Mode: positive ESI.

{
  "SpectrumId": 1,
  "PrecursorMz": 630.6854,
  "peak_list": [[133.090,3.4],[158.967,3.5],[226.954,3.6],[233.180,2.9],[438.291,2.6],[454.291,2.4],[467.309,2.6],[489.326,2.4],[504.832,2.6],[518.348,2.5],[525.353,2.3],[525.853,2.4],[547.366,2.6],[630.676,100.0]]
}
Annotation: Likely inorganic or metal-containing ion. A better scan would help confirm this. Confidence 0.73. Retention 11.6 min.

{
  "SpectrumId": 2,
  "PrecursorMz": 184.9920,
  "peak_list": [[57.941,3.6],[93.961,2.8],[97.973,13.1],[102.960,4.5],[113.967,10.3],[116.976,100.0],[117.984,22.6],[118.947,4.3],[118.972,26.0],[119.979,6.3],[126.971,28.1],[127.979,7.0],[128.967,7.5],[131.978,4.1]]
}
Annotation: Likely inorganic or metal-containing ion. Confidence 0.80. Retention 12.4 min.

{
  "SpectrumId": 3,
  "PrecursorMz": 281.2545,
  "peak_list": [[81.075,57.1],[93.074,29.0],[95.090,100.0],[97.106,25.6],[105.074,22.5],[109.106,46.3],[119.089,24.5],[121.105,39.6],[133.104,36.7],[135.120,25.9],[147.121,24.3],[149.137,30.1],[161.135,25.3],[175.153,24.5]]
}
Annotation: No annotation. Retention 6.8 min.

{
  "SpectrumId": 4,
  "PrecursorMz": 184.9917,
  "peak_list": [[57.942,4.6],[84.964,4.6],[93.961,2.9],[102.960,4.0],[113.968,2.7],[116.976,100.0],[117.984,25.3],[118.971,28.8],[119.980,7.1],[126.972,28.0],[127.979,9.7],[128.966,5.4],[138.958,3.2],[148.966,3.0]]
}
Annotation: Likely inorganic or metal-containing ion. Confidence 0.80. Retention 12.4 min.

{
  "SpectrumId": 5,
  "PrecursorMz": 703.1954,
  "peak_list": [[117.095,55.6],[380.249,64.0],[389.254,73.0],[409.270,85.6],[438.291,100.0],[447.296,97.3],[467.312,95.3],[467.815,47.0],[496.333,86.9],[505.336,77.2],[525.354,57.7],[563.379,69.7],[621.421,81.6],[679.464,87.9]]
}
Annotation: Unassigned. Retention 11.5 min.

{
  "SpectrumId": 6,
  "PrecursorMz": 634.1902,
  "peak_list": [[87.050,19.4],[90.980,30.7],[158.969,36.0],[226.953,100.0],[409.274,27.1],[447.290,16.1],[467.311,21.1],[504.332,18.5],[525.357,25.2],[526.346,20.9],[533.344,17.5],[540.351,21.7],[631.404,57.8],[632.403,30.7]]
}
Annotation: No confident match or formula. Retention 11.9 min.

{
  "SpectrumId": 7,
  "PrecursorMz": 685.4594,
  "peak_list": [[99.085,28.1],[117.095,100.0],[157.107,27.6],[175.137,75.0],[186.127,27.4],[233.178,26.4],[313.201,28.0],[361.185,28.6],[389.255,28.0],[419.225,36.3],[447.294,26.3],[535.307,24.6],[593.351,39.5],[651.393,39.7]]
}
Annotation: No annotation. Retention 8.2 min.

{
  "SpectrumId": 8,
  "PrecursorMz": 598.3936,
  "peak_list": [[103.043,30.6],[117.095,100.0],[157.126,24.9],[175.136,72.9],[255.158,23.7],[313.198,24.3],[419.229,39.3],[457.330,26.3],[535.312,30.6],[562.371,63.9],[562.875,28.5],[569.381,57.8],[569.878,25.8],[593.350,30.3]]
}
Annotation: Precursor loses 2 H2O to 562.371. Retention 7.6 min.

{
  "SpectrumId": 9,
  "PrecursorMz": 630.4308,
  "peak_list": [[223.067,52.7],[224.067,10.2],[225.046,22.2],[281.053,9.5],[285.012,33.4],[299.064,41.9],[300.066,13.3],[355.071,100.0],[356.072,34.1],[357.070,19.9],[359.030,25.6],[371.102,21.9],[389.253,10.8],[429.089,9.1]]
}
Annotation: Likely siloxane background ion. Confidence 0.95. Retention 9.1 min.

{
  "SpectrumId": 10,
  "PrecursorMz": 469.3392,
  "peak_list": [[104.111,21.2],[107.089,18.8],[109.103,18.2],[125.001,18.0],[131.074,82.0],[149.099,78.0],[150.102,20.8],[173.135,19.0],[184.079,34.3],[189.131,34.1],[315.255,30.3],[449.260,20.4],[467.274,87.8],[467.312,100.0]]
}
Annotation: No confident match or formula. Retention 6.6 min.

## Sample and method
Organism or sample type: Mus musculus
MS platform: impact
Infection phase: pre
Treatment: Trypanosoma cruzi infection (CL+Luc)
Latitude and longitude as deposited: 32.84 N, 117.26 W
Material: feces
Method: LC-MS C18 positive ESI, maXis Impact
Extract: 50% methanol
Health: Chagas disease (infected)
Time: day 0 post-infection
